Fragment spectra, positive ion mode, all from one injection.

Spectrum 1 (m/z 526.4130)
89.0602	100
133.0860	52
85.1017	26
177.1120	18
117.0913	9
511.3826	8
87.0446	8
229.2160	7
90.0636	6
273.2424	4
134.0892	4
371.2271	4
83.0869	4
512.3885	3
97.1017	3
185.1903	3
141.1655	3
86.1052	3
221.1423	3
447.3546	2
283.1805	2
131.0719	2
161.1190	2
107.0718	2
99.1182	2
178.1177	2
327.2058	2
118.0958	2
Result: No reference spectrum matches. No formula scored well. By mass alone: 133.0860 C6H13O3+, 117.0913 C6H13O2+, 89.0602 C4H9O2+, 87.0446 C4H7O2+, 85.1017 C6H13+. It comes off at 377 s.

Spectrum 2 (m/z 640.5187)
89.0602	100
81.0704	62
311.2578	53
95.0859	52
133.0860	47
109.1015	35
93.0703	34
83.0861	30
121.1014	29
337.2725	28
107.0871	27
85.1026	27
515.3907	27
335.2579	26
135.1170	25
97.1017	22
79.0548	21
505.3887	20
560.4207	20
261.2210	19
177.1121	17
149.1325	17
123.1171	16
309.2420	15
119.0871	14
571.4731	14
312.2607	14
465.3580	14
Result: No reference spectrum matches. No formula scored well. By mass alone: 149.1325 C11H17+, 135.1170 C10H15+, 133.0860 C6H13O3+, 123.1171 C9H15+, 121.1014 C9H13+, 109.1015 C8H13+, 97.1017 C7H13+, 95.0859 C7H11+, 93.0703 C7H9+, 89.0602 C4H9O2+, 83.0861 C6H11+, 81.0704 C6H9+, 79.0548 C6H7+. It comes off at 377 s.

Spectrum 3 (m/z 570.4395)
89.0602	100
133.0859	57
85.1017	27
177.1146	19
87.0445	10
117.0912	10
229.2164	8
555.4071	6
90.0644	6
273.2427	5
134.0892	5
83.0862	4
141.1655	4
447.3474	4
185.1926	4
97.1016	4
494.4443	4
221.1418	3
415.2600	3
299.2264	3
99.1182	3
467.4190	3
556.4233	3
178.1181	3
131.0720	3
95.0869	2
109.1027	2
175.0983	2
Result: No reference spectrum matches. No formula scored well. By mass alone: 133.0859 C6H13O3+, 117.0912 C6H13O2+, 89.0602 C4H9O2+, 87.0445 C4H7O2+, 85.1017 C6H13+. It comes off at 378 s.

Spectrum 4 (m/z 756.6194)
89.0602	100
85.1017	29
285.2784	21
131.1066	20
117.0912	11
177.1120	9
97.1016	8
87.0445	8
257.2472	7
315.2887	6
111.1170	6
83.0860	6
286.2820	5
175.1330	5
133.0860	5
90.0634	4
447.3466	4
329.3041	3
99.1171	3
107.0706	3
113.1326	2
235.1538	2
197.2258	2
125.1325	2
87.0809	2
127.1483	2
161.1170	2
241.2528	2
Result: C40H86NO11+; most likely C40H82O11 as [M+NH4]+. No structure assigned. Confidence 0.82. It comes off at 379 s.
Assigned peaks: 315.2887 C19H39O3+; 285.2784 C18H37O2+; 257.2472 C16H33O2+; 175.1330 C9H19O3+; 131.1066 C7H15O2+; 117.0912 C6H13O2+; 111.1170 C8H15+; 97.1016 C7H13+; 87.0445 C4H7O2+; 85.1017 C6H13+; 83.0860 C6H11+
Ranked candidates for C40H82O11 [M+NH4]+: CCCCCCCCCCCCCCOCCOCCOCCOCCOCCOCCOCCOCCOCCOCCOCCCCCC (in silico) 0.05; CCCCCCCCCCCCCCOCC(C)OCC(C)OCC(C)OCC(C)OCC(C)OCC(C)OCCOCCOCCOCCO 0.05; not listed 0.90

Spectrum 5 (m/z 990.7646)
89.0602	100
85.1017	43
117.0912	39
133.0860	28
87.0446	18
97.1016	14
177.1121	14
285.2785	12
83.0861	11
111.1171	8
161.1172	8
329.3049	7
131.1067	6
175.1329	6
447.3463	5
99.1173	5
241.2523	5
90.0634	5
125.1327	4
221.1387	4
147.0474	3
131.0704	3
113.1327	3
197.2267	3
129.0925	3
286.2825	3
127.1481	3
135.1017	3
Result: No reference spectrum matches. No formula scored well. By mass alone: 161.1172 C8H17O3+, 133.0860 C6H13O3+, 131.1067 C7H15O2+, 117.0912 C6H13O2+, 111.1171 C8H15+, 99.1173 C7H15+, 97.1016 C7H13+, 89.0602 C4H9O2+, 87.0446 C4H7O2+, 85.1017 C6H13+, 83.0861 C6H11+. It comes off at 380 s.

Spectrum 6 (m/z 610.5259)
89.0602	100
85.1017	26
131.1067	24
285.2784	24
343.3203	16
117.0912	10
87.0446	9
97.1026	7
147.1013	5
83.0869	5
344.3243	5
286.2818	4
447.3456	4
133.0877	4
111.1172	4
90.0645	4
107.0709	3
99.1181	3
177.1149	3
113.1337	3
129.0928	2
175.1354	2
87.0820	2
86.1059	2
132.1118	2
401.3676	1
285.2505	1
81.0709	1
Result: Tentative composition C33H72NO8+. Confidence 0.66. It comes off at 380 s.
Assigned peaks: 285.2784 C18H37O2+; 147.1013 C7H15O3+; 131.1067 C7H15O2+; 117.0912 C6H13O2+; 87.0446 C4H7O2+; 85.1017 C6H13+
Ranked candidates for C33H68O8 [M+NH4]+: CCCCCCCCCCCCCCOCC(C)OCC(C)OCC(C)OCC(C)OCC(C)OCCOCCO 0.11; CCCCCCCCCCCCCCOCCOCCOC(C)COC(C)COC(C)COC(C)COC(C)CO (in silico) 0.03; not listed 0.86

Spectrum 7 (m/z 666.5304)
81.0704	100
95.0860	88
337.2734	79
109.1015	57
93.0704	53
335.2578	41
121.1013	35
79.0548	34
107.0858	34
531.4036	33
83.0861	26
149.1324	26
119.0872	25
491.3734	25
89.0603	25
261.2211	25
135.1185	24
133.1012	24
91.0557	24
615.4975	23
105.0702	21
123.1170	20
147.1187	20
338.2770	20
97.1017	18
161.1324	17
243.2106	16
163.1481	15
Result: Tentative composition C39H72NO7+. Confidence 0.56. It comes off at 381 s.
Assigned peaks: 491.3734 C30H51O5+; 337.2734 C21H37O3+; 335.2578 C21H35O3+; 261.2211 C18H29O+; 243.2106 C18H27+; 163.1481 C12H19+; 161.1324 C12H17+; 149.1324 C11H17+; 133.1012 C10H13+; 123.1170 C9H15+; 121.1013 C9H13+; 109.1015 C8H13+; 107.0858 C8H11+; 105.0702 C8H9+; 97.1017 C7H13+; 95.0860 C7H11+; 93.0704 C7H9+; 83.0861 C6H11+; 81.0704 C6H9+; 79.0548 C6H7+

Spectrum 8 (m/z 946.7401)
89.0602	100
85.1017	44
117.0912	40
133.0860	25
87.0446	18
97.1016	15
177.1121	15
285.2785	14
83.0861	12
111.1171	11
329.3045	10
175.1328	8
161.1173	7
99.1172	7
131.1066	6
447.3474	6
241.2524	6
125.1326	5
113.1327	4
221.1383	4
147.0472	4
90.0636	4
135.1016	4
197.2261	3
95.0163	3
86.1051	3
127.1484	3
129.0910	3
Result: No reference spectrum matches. No formula scored well. By mass alone: 161.1173 C8H17O3+, 133.0860 C6H13O3+, 131.1066 C7H15O2+, 117.0912 C6H13O2+, 111.1171 C8H15+, 99.1172 C7H15+, 97.1016 C7H13+, 89.0602 C4H9O2+, 87.0446 C4H7O2+, 85.1017 C6H13+, 83.0861 C6H11+. It comes off at 381 s.

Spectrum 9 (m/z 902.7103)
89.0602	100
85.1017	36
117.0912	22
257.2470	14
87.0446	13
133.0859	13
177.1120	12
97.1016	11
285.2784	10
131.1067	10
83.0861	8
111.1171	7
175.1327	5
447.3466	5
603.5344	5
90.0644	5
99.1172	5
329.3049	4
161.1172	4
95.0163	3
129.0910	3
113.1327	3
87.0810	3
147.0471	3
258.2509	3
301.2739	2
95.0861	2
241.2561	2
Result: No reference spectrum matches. No formula scored well. By mass alone: 133.0859 C6H13O3+, 131.1067 C7H15O2+, 117.0912 C6H13O2+, 111.1171 C8H15+, 97.1016 C7H13+, 89.0602 C4H9O2+, 87.0446 C4H7O2+, 85.1017 C6H13+, 83.0861 C6H11+. It comes off at 382 s.

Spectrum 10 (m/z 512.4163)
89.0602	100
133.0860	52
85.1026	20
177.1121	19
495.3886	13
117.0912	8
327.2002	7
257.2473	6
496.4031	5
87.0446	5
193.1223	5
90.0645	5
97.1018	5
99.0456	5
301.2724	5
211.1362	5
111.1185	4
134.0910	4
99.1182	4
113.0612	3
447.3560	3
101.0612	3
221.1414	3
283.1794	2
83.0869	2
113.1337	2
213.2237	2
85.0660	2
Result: [M+NH4]+ of C26H54O8; a weak lead is Dodecylheptaglycol, CCCCCCCCCCCCOCCOCCOCCOCCOCCOCCOCCO or something close to it. Confidence 0.70. It comes off at 382 s.
Assigned peaks: 495.3886 C26H55O8+; 257.2473 C16H33O2+; 193.1223 C12H17O2+; 177.1121 C8H17O4+; 133.0860 C6H13O3+; 117.0912 C6H13O2+; 97.1018 C7H13+; 89.0602 C4H9O2+; 87.0446 C4H7O2+
Ranked candidates for C26H54O8 [M+NH4]+: Dodecylheptaglycol, CCCCCCCCCCCCOCCOCCOCCOCCOCCOCCOCCO 0.70; not listed 0.30

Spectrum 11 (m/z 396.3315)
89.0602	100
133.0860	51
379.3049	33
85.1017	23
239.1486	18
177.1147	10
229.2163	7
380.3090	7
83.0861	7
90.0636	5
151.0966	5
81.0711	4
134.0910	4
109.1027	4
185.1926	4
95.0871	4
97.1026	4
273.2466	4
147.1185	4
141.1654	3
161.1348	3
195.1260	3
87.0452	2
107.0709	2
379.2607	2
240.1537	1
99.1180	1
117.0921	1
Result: [M+NH4]+ of C20H42O6; a weak lead is 2-[2-[2-[2-(2-decoxyethoxy)ethoxy]ethoxy]ethoxy]ethanol, CCCCCCCCCCOCCOCCOCCOCCOCCO or something close to it. Confidence 0.52. It comes off at 383 s.
Assigned peaks: 379.3049 C20H43O6+; 239.1486 C10H23O6+; 151.0966 C6H15O4+; 133.0860 C6H13O3+; 89.0602 C4H9O2+; 85.1017 C6H13+; 83.0861 C6H11+
Ranked candidates for C20H42O6 [M+NH4]+: 2-[2-[2-[2-(2-decoxyethoxy)ethoxy]ethoxy]ethoxy]ethanol, CCCCCCCCCCOCCOCCOCCOCCOCCO 0.32; CCCCC(C)CCCCOCCOCCOCCOCCOCCO 0.06; CCCCCCC(C)CCOCCOCCOCCOCCOCCO 0.05; CC(C)CCCCCCCOCCOCCOCCOCCOCCO 0.04; CCCCCC(C)CCCOCCOCCOCCOCCOCCO 0.04; not listed 0.49

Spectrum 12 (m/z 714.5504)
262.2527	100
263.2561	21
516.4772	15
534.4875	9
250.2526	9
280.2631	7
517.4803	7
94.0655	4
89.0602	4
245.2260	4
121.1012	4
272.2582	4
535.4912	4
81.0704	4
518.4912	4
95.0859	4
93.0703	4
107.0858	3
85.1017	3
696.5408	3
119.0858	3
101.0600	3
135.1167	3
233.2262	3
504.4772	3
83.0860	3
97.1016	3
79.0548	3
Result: A weak lead: HexCer 34:2;O3, C40H75NO9, [M+H]+. Confidence 0.52. It comes off at 383 s.
Assigned peaks: 534.4875 C34H64NO3+; 516.4772 C34H62NO2+; 280.2631 C18H34NO+; 272.2582 C16H34NO2+; 262.2527 C18H32N+; 250.2526 C17H32N+; 245.2260 C18H29+; 121.1012 C9H13+; 94.0655 C6H8N+

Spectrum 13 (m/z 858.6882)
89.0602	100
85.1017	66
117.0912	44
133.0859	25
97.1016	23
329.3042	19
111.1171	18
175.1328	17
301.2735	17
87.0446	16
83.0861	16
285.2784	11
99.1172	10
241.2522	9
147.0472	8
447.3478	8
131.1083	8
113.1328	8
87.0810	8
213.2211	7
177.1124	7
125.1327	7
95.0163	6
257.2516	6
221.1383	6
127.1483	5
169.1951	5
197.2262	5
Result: C45H96NO13+; most likely C45H92O13 as [M+NH4]+. No structure assigned. Confidence 0.85. It comes off at 384 s.
Assigned peaks: 447.3478 C28H47O4+; 329.3042 C20H41O3+; 301.2735 C18H37O3+; 285.2784 C18H37O2+; 241.2522 C16H33O+; 213.2211 C14H29O+; 197.2262 C14H29+; 175.1328 C9H19O3+; 169.1951 C12H25+; 127.1483 C9H19+; 125.1327 C9H17+; 117.0912 C6H13O2+; 113.1328 C8H17+; 111.1171 C8H15+; 99.1172 C7H15+; 97.1016 C7H13+; 87.0810 C5H11O+; 87.0446 C4H7O2+; 85.1017 C6H13+; 83.0861 C6H11+

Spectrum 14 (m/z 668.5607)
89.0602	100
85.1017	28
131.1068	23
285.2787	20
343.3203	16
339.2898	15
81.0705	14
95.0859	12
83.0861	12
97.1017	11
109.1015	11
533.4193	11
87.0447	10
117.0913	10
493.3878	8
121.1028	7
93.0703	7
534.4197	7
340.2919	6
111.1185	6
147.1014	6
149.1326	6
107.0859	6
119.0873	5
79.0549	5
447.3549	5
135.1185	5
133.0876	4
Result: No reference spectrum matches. Candidate ion formulas, none certain: C43H74NO4+ (78% of fragment height). If C43H74NO4+: peaks explained: 343.3203 C21H43O3+, 339.2898 C21H39O3+, 285.2787 C18H37O2+, 149.1326 C11H17+, 147.1014 C7H15O3+, 131.1068 C7H15O2+, 117.0913 C6H13O2+, 109.1015 C8H13+, 107.0859 C8H11+, 97.1017 C7H13+, 95.0859 C7H11+, 93.0703 C7H9+, 87.0447 C4H7O2+, 85.1017 C6H13+, 83.0861 C6H11+, 81.0705 C6H9+, 79.0549 C6H7+. It comes off at 386 s.

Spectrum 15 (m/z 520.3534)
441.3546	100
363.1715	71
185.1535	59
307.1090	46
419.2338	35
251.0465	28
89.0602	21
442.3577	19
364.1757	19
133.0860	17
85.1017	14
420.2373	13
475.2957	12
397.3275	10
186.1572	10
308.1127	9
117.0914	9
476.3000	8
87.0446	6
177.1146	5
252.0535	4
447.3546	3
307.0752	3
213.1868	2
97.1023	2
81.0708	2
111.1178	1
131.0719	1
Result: Tentative composition C30H51NO4P+. It comes off at 388 s.

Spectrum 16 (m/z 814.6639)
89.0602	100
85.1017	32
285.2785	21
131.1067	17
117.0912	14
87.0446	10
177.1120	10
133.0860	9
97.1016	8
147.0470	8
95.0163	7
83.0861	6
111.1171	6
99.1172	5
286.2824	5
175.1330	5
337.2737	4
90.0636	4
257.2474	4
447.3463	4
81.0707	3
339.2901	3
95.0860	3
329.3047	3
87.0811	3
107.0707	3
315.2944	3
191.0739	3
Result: [M+NH4]+ of C43H88O12; a weak lead is CCCCCCCCCCCCCCCCCCOCCOCCOCCCCCOCCOCCOCCOCCOCCOCCOCCOCCO or something close to it. Confidence 0.51. It comes off at 388 s.
Assigned peaks: 337.2737 C21H37O3+; 285.2785 C18H37O2+; 257.2474 C16H33O2+; 175.1330 C9H19O3+; 131.1067 C7H15O2+; 117.0912 C6H13O2+; 111.1171 C8H15+; 99.1172 C7H15+; 97.1016 C7H13+; 87.0446 C4H7O2+; 85.1017 C6H13+; 83.0861 C6H11+

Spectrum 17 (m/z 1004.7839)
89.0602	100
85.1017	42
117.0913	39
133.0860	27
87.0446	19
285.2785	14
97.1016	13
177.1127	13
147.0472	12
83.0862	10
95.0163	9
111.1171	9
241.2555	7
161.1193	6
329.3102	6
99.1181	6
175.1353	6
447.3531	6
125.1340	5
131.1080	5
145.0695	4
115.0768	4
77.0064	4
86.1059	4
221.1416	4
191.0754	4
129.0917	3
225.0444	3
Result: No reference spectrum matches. No formula scored well. By mass alone: 133.0860 C6H13O3+, 117.0913 C6H13O2+, 111.1171 C8H15+, 97.1016 C7H13+, 89.0602 C4H9O2+, 87.0446 C4H7O2+, 85.1017 C6H13+, 83.0862 C6H11+. It comes off at 390 s.

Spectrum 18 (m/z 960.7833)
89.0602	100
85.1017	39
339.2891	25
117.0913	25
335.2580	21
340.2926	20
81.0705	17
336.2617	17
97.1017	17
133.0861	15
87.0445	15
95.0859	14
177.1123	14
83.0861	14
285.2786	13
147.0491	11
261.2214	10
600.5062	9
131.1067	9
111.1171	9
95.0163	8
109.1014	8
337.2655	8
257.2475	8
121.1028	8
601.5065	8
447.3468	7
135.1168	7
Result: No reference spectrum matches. No formula scored well. By mass alone: 135.1168 C10H15+, 133.0861 C6H13O3+, 131.1067 C7H15O2+, 117.0913 C6H13O2+, 111.1171 C8H15+, 109.1014 C8H13+, 97.1017 C7H13+, 95.0859 C7H11+, 89.0602 C4H9O2+, 87.0445 C4H7O2+, 85.1017 C6H13+, 83.0861 C6H11+, 81.0705 C6H9+. It comes off at 391 s.

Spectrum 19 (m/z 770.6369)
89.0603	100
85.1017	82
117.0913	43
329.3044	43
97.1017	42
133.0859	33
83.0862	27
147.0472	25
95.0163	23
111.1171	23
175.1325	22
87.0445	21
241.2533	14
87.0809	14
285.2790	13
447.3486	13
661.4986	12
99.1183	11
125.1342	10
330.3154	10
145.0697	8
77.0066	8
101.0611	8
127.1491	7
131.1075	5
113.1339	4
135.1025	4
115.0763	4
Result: Tentative composition C41H88NO11+. Confidence 0.57. It comes off at 393 s.
Assigned peaks: 330.3154 C23H40N+; 329.3044 C20H41O3+; 285.2790 C18H37O2+; 241.2533 C16H33O+; 175.1325 C9H19O3+; 135.1025 C6H15O3+; 131.1075 C7H15O2+; 127.1491 C9H19+; 117.0913 C6H13O2+; 115.0763 C6H11O2+; 111.1171 C8H15+; 97.1017 C7H13+; 87.0809 C5H11O+; 87.0445 C4H7O2+; 85.1017 C6H13+; 83.0862 C6H11+

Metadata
Listed for the study as a whole: Homo sapiens, environmental samples
MS platform: Orbitrap (Q-Exactive)
Preparation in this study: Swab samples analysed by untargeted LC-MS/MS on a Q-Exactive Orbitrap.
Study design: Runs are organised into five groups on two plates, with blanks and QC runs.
This injection: material: swab
